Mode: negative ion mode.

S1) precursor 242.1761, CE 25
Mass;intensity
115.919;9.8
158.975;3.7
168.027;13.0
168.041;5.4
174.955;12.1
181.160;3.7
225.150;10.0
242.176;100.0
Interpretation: Ion C13H24NO3-, likely [M-H]- of C13H25NO3; structure open. RT = 1.0 min

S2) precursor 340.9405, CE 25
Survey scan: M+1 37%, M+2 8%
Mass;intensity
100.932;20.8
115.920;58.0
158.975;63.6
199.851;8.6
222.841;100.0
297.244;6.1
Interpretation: Reads as inorganic or metal-containing ion. Estimated probability 0.80. RT = 1.0 min

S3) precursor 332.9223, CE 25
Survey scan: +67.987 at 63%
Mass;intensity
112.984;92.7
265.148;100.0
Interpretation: Reads as inorganic or metal-containing ion. A better scan would help confirm this. Estimated probability 0.78. RT = 1.0 min

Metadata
Mass spectrometer: Thermo Q Exactive Orbitrap
Study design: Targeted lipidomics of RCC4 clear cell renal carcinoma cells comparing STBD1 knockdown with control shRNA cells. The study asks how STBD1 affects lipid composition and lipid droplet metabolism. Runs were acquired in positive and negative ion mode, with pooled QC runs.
Run details: method: negative ion mode; run type: pooled QC; material: Renal cancer cells (RCC4); sample source: Renal cancer cells (RCC4) Factor Value[Ion; chromatography: Reversed phase; ACQUITY UPLC CSH C18 (150 x 2.1mm,1.7um)
Data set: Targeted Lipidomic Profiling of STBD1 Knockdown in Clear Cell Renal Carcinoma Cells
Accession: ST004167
